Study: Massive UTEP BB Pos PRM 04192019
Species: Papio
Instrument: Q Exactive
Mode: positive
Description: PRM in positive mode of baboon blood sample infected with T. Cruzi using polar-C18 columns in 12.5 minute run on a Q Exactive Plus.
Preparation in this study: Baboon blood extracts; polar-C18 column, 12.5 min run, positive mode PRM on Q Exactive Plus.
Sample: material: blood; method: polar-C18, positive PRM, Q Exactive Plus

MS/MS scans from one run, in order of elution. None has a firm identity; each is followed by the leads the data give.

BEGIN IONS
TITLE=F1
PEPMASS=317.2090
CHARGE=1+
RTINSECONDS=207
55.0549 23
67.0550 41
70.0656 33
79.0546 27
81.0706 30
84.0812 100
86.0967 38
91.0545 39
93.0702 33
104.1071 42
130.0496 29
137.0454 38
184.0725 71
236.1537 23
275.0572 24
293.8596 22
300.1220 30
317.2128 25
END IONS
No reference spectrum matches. No confident formula. Low-mass fragments fit 104.1071 C5H14NO+, 93.0702 C7H9+, 91.0545 C7H7+, 86.0967 C5H12N+, 84.0812 C5H10N+, 81.0706 C6H9+, 79.0546 C6H7+, 70.0656 C4H8N+, 67.0550 C5H7+, 55.0549 C4H7+.

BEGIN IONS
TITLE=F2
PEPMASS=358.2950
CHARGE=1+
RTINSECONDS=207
55.0549 16 C4H7+
67.0548 15 C5H7+
70.0655 30 C4H8N+
81.0704 6 C6H9+
82.0655 31 C5H8N+
84.0811 16 C5H10N+
86.0969 13 C5H12N+
91.0545 20 C7H7+
98.0605 9 C5H8NO+
104.1073 16 C5H14NO+
107.0494 6 C7H7O+
128.0705 100 C6H10NO2+
132.0654 8 C5H10NO3+
184.0730 7
195.1126 8
298.1653 8
314.0984 6
340.1740 42
END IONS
Ion formula probably C20H40NO4+. This scan alone may not settle the call.

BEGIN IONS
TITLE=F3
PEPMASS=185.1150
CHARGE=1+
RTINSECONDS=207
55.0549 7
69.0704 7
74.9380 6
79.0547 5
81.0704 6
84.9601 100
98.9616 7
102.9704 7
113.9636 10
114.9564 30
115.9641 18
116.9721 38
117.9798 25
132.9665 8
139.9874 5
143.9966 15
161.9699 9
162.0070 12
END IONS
Reads as inorganic or metal-containing ion. This scan alone may not settle the call.

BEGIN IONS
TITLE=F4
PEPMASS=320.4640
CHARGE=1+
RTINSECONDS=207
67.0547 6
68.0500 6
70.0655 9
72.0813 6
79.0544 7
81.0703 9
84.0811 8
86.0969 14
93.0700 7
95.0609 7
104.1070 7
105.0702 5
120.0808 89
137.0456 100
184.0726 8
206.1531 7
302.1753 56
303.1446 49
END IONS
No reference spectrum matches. No confident formula. Low-mass fragments fit 105.0702 C8H9+, 104.1070 C5H14NO+, 95.0609 C5H7N2+, 93.0700 C7H9+, 86.0969 C5H12N+, 84.0811 C5H10N+, 81.0703 C6H9+, 79.0544 C6H7+, 72.0813 C4H10N+, 70.0655 C4H8N+, 68.0500 C4H6N+, 67.0547 C5H7+.

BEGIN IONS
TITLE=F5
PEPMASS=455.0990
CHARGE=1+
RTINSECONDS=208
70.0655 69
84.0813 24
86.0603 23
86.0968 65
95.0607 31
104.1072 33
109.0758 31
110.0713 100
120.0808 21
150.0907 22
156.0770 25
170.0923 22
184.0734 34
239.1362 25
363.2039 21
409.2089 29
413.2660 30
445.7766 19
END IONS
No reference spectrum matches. No confident formula. Low-mass fragments fit 104.1072 C5H14NO+, 95.0607 C5H7N2+, 86.0968 C5H12N+, 86.0603 C4H8NO+, 84.0813 C5H10N+, 70.0655 C4H8N+.

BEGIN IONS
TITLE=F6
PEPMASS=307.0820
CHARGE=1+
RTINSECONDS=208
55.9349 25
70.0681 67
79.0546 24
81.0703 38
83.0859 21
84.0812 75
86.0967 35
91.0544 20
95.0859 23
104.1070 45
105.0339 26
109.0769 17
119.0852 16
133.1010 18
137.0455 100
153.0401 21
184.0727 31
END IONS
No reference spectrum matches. No confident formula. Low-mass fragments fit 109.0769 C6H9N2+, 104.1070 C5H14NO+, 95.0859 C7H11+, 91.0544 C7H7+, 86.0967 C5H12N+, 84.0812 C5H10N+, 83.0859 C6H11+, 81.0703 C6H9+, 79.0546 C6H7+.

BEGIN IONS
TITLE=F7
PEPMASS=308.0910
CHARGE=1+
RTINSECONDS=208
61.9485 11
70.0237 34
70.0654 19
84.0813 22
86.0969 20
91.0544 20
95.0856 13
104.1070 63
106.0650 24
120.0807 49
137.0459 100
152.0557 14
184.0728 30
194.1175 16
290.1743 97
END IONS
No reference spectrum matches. No confident formula. Low-mass fragments fit 104.1070 C5H14NO+, 95.0856 C7H11+, 91.0544 C7H7+, 86.0969 C5H12N+, 84.0813 C5H10N+, 70.0654 C4H8N+.

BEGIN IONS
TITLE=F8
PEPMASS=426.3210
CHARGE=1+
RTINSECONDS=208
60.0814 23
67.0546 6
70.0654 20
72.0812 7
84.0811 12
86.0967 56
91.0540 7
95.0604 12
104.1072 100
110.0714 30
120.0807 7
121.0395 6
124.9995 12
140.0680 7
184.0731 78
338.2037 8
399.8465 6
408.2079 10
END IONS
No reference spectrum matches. No confident formula. Low-mass fragments fit 104.1072 C5H14NO+, 86.0967 C5H12N+, 84.0811 C5H10N+, 72.0812 C4H10N+, 70.0654 C4H8N+, 67.0546 C5H7+, 60.0814 C3H10N+.

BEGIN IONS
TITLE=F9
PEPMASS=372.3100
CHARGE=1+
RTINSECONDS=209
67.0548 24 C5H7+
70.0655 11 C4H8N+
79.0546 9 C6H7+
81.0701 11 C6H9+
84.0447 76 C4H6NO+
84.0812 10 C5H10N+
93.0702 11 C7H9+
95.0495 10 C6H7O+
104.1071 25 C5H14NO+
105.0699 20 C8H9+
107.0492 11 C7H7O+
110.0714 11
130.0499 72 C5H8NO3+
147.0760 100
163.1111 18 C11H15O+
173.0956 17 C12H13O+
184.0739 9
355.1859 42
END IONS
Ion formula probably C21H42NO4+. This spectrum alone may not be enough to confirm it.

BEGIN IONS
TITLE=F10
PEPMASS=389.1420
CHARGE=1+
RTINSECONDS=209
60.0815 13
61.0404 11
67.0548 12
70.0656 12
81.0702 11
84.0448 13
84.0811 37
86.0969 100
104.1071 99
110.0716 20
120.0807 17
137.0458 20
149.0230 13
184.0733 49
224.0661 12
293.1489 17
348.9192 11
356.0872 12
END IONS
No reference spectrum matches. No confident formula. Low-mass fragments fit 104.1071 C5H14NO+, 86.0969 C5H12N+, 84.0811 C5H10N+, 84.0448 C4H6NO+, 81.0702 C6H9+, 70.0656 C4H8N+, 67.0548 C5H7+, 60.0815 C3H10N+.

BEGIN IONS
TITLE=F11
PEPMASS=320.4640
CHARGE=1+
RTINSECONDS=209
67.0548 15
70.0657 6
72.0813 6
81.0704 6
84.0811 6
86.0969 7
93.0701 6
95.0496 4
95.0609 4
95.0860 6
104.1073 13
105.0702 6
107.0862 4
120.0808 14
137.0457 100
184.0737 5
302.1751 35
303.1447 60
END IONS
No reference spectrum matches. No confident formula. Low-mass fragments fit 105.0702 C8H9+, 104.1073 C5H14NO+, 95.0860 C7H11+, 93.0701 C7H9+, 86.0969 C5H12N+, 84.0811 C5H10N+, 81.0704 C6H9+, 72.0813 C4H10N+, 70.0657 C4H8N+, 67.0548 C5H7+.

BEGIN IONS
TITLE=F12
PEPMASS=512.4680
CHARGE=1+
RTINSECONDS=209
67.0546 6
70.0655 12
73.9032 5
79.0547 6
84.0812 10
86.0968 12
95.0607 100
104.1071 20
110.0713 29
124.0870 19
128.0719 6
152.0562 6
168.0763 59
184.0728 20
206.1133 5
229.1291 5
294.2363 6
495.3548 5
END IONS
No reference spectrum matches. No confident formula. Low-mass fragments fit 128.0719 C6H10NO2+, 104.1071 C5H14NO+, 95.0607 C5H7N2+, 86.0968 C5H12N+, 84.0812 C5H10N+, 79.0547 C6H7+, 70.0655 C4H8N+, 67.0546 C5H7+.

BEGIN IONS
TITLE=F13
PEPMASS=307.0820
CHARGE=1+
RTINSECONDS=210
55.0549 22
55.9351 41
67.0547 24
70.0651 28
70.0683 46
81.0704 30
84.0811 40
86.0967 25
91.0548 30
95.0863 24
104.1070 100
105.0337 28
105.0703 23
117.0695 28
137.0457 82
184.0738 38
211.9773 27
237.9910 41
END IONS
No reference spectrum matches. No confident formula. Low-mass fragments fit 105.0703 C8H9+, 104.1070 C5H14NO+, 95.0863 C7H11+, 91.0548 C7H7+, 86.0967 C5H12N+, 84.0811 C5H10N+, 81.0704 C6H9+, 70.0651 C4H8N+, 67.0547 C5H7+, 55.0549 C4H7+.

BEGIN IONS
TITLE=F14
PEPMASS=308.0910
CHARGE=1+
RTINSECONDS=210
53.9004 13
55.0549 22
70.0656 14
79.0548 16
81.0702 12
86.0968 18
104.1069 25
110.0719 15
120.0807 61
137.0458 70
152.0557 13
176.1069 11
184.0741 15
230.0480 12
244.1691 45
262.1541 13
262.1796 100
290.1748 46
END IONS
Ion formula probably C17H11N5Na+. This scan alone may not settle the call.

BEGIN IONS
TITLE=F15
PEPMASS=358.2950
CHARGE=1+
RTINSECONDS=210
55.0549 11 C4H7+
67.0547 22 C5H7+
68.0502 24 C4H6N+
70.0657 22 C4H8N+
79.0546 14 C6H7+
81.0703 25 C6H9+
86.0606 21 C4H8NO+
91.0545 25 C7H7+
95.0494 14 C6H7O+
104.0623 25
104.1070 13 C5H14NO+
105.0699 12 C8H9+
110.0714 25
120.0808 23 C8H10N+
132.0656 34 C5H10NO3+
173.0960 25 C12H13O+
184.0734 12
340.1746 100
END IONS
Ion formula probably C20H40NO4+. This scan alone may not settle the call.

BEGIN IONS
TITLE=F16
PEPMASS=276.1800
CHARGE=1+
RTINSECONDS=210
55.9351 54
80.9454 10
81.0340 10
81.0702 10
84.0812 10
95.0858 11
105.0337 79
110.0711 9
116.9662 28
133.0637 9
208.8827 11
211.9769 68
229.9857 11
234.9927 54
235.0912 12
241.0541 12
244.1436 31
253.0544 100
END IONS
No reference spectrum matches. No confident formula. Low-mass fragments fit 95.0858 C7H11+, 84.0812 C5H10N+, 81.0702 C6H9+.

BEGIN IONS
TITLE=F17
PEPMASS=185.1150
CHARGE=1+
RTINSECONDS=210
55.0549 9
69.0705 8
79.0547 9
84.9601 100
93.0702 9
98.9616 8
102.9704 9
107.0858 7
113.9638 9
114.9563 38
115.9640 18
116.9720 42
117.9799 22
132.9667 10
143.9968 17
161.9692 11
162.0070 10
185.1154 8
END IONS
Reads as inorganic or metal-containing ion. This scan alone may not settle the call.

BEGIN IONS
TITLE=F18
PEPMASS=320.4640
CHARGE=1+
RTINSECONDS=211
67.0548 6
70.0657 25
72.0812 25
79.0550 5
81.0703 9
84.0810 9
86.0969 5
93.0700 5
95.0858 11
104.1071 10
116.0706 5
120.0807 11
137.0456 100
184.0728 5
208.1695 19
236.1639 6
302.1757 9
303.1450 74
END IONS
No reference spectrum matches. No confident formula. Low-mass fragments fit 116.0706 C5H10NO2+, 104.1071 C5H14NO+, 95.0858 C7H11+, 93.0700 C7H9+, 86.0969 C5H12N+, 84.0810 C5H10N+, 81.0703 C6H9+, 79.0550 C6H7+, 72.0812 C4H10N+, 70.0657 C4H8N+, 67.0548 C5H7+.

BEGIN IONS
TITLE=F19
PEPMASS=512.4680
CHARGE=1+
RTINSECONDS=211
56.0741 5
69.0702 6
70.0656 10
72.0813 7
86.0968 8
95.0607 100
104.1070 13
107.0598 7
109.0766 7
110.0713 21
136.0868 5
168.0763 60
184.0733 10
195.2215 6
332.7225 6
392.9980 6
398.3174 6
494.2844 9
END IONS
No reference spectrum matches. No confident formula. Low-mass fragments fit 109.0766 C6H9N2+, 104.1070 C5H14NO+, 95.0607 C5H7N2+, 86.0968 C5H12N+, 72.0813 C4H10N+, 70.0656 C4H8N+, 69.0702 C5H9+.

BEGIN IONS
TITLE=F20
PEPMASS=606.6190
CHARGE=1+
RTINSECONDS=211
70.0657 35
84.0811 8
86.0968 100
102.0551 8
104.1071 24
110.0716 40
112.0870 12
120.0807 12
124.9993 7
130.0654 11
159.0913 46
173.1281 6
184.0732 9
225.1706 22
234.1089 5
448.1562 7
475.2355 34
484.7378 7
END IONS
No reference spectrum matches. No confident formula. Low-mass fragments fit 130.0654 C9H8N+, 104.1071 C5H14NO+, 102.0551 C4H8NO2+, 86.0968 C5H12N+, 84.0811 C5H10N+, 70.0657 C4H8N+.

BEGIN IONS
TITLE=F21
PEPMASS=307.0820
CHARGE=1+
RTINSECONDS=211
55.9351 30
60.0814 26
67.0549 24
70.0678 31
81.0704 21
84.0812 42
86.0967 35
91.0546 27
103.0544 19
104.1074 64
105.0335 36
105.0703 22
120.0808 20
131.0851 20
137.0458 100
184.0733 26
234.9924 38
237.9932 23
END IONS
Ion formula probably C16H11N4O3+. This spectrum alone may not be enough to confirm it.

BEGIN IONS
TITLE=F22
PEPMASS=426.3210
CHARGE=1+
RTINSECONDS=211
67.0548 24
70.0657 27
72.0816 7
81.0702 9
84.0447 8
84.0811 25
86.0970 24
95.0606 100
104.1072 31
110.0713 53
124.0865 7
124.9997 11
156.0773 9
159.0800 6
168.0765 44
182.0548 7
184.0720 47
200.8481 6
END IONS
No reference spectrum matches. No confident formula. Low-mass fragments fit 104.1072 C5H14NO+, 95.0606 C5H7N2+, 86.0970 C5H12N+, 84.0811 C5H10N+, 84.0447 C4H6NO+, 81.0702 C6H9+, 72.0816 C4H10N+, 70.0657 C4H8N+, 67.0548 C5H7+.

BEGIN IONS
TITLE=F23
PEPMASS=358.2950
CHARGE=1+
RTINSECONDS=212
55.0550 15 C4H7+
67.0547 10 C5H7+
68.0500 5
70.0658 12
79.0547 6 C6H7+
81.0340 6 C5H5O+
81.0703 6 C6H9+
82.0656 40
84.0812 11
86.0967 6
91.0547 5 C7H7+
104.1068 13
110.0717 7
120.0806 5
128.0704 100
184.0729 13
314.1854 15
340.1720 35
END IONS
Ion formula probably C20H40NO4+. This scan alone may not settle the call.

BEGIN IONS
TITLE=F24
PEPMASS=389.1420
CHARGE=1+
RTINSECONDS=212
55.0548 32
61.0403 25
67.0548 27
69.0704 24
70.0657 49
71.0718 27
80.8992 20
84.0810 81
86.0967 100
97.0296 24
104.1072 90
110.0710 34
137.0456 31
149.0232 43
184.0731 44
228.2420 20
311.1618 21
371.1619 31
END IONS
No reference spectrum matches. No confident formula. Low-mass fragments fit 104.1072 C5H14NO+, 97.0296 C5H5O2+, 86.0967 C5H12N+, 84.0810 C5H10N+, 70.0657 C4H8N+, 69.0704 C5H9+, 67.0548 C5H7+, 55.0548 C4H7+.

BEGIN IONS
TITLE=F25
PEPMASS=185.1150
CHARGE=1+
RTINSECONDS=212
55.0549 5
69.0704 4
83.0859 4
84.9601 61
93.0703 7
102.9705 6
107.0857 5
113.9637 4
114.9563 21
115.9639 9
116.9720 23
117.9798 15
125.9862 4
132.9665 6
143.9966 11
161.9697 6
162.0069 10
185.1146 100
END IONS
Reads as inorganic or metal-containing ion. This scan alone may not settle the call.
